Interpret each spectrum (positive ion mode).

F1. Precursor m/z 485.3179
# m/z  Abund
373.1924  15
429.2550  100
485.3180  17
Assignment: Neutral losses: C4H8 to 429.2550. Ion formula probably C30H46O3P+. Likely class: Benzene and substituted derivatives. Estimated probability 0.60. Retention 35.3 min.

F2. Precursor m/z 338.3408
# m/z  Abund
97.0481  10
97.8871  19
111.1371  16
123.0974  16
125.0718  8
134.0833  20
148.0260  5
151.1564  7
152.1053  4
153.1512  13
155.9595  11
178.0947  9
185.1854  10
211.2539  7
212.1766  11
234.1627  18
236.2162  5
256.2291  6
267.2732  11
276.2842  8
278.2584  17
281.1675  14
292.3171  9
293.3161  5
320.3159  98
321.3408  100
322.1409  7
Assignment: The ion is C22H44NO+. This scan alone may not settle the call. Much of the strong signal is not assigned to this ion. Retention 35.6 min.

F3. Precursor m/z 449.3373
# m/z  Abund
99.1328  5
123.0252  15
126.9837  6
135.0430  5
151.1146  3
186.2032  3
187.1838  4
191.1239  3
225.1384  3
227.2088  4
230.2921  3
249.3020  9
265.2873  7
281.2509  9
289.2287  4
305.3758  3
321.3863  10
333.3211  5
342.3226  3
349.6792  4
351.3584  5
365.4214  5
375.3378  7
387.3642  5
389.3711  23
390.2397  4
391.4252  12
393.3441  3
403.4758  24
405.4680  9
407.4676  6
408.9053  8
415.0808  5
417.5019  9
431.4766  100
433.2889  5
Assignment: Ion formula probably C26H45N2O4+. This scan alone may not settle the call. Much of the strong signal is not assigned to this ion. Retention 35.6 min.

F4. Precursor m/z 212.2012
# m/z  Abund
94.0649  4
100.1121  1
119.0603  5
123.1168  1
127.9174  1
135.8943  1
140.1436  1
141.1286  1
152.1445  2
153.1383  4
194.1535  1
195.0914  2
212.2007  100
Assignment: Ion formula probably C13H26NO+. This spectrum alone may not be enough to confirm it. Retention 35.7 min.

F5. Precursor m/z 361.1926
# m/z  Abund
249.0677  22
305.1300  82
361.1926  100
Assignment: Neutral losses: C4H8 to 305.1300. Ion formula probably C21H30O3P+. Estimated probability 0.63. Retention 35.9 min.
Structure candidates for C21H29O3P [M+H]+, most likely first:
  CC(C)(C)c1ccc(OP(C)(=O)Oc2ccc(C(C)(C)C)cc2)cc1 (12%)
  CC(C)(C)c1ccccc1OP(C)(=O)Oc1ccccc1C(C)(C)C (in silico) (3%)
  something else (85%)

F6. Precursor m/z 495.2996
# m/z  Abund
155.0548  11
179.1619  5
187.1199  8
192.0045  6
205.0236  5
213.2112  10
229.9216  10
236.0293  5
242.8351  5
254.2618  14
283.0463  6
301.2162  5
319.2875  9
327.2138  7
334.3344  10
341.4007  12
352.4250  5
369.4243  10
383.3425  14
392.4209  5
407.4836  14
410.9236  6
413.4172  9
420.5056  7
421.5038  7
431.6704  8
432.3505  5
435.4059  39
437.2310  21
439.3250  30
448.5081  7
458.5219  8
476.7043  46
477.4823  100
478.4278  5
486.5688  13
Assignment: Ion formula probably C29H45NaO3P+. Another ion of the same compound would help confirm this. Retention 36.1 min.

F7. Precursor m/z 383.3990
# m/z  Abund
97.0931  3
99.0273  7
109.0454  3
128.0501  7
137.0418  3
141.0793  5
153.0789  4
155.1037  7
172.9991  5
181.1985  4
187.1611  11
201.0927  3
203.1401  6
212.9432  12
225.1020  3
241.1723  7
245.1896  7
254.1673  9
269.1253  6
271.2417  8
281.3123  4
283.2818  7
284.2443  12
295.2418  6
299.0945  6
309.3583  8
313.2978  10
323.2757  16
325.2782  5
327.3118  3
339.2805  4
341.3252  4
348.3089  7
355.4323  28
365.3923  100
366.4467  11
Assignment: The ion is C24H51N2O+. This scan alone may not settle the call. Retention 36.7 min.

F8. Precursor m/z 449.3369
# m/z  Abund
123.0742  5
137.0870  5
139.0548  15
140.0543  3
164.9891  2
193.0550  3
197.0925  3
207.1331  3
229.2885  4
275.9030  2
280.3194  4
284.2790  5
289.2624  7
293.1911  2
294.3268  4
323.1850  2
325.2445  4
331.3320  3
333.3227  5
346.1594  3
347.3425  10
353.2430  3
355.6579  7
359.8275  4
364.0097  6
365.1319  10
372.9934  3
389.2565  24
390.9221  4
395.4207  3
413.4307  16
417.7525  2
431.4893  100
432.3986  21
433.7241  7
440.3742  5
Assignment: Ion formula probably C26H45N2O4+. This scan alone may not settle the call. Much of the strong signal is not assigned to this ion. Retention 36.7 min.

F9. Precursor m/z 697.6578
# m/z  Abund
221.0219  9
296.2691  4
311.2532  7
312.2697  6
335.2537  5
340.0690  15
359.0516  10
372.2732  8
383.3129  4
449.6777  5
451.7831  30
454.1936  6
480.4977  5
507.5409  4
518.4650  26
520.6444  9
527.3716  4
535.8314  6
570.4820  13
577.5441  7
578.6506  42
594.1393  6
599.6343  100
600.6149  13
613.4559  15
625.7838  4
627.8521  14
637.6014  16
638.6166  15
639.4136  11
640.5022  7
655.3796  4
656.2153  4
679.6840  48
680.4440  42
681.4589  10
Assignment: Ion formula probably C44H86N2NaO2+. Another ion of the same compound would help confirm this. Much of the strong signal is not assigned to this ion. Retention 36.9 min.

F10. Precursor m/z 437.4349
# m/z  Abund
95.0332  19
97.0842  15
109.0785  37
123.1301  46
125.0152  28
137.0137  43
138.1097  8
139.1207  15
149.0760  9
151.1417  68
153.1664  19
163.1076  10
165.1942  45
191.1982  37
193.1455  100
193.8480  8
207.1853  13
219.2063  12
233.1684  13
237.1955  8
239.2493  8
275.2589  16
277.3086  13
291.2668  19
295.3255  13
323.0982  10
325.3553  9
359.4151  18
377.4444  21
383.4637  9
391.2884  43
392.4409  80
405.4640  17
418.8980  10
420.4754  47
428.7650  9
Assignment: The ion is C29H57O2+. This scan alone may not settle the call. Much of the strong signal is not assigned to this ion. Retention 37.5 min.

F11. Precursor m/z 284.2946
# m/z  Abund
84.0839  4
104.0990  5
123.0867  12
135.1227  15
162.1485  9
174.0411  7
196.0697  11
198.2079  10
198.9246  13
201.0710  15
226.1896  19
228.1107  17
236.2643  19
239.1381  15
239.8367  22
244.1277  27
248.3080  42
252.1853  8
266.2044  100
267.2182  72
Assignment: The ion is C18H38NO+. Much of the strong signal is not assigned to this ion. Retention 37.8 min.

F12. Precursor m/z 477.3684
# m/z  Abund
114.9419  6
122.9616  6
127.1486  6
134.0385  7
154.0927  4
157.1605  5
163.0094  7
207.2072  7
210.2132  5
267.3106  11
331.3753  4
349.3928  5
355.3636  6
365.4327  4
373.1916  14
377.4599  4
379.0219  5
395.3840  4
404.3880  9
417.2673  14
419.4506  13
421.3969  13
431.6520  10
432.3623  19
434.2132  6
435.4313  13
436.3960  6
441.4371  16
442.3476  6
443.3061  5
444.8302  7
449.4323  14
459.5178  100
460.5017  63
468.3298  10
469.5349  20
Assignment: Ion formula probably C28H49N2O4+. Another ion of the same compound would help confirm this. Much of the strong signal is not assigned to this ion. Retention 38.3 min.

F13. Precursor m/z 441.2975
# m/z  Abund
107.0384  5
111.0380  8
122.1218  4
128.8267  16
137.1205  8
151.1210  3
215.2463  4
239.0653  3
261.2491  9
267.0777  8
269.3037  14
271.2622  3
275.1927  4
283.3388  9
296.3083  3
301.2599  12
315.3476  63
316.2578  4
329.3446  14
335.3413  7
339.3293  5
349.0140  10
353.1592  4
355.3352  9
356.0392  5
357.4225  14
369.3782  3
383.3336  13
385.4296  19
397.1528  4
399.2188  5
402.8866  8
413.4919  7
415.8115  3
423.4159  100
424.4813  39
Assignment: Ion formula probably C26H42NaO4+. Another ion of the same compound would help confirm this. Much of the strong signal is not assigned to this ion. Retention 38.5 min.

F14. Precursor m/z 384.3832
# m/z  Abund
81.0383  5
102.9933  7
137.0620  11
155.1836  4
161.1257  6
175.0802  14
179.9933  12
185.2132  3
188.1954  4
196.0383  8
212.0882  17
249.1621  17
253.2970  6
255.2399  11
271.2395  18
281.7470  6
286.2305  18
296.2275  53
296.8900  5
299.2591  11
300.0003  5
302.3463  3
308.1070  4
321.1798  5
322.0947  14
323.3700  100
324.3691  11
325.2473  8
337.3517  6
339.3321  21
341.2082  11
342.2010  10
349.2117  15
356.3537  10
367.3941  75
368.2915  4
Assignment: Ion formula probably C24H50NO2+. Much of the strong signal is not assigned to this ion. Retention 38.5 min.

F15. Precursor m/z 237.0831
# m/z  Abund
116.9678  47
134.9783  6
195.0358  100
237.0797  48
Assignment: Reads as calcium adduct ion (CaC8H21O3S+). Estimated probability 0.93. Retention 38.5 min.

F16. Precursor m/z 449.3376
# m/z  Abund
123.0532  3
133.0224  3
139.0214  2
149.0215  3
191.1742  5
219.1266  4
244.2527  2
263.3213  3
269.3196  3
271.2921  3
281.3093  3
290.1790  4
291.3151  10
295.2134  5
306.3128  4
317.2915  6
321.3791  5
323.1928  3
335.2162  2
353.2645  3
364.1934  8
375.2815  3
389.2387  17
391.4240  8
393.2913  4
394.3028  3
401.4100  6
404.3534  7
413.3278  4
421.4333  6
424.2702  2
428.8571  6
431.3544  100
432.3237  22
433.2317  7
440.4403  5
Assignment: Ion formula probably C26H45N2O4+. This scan alone may not settle the call. Much of the strong signal is not assigned to this ion. Retention 38.8 min.

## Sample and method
Organism: Homo sapiens
MS platform: LTQ Orbitrap Velos
Material: primary lung fibroblasts
Time: 12 h
Method: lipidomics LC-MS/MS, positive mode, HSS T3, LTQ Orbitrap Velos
Treatment: mock infection (no virus)
Dataset: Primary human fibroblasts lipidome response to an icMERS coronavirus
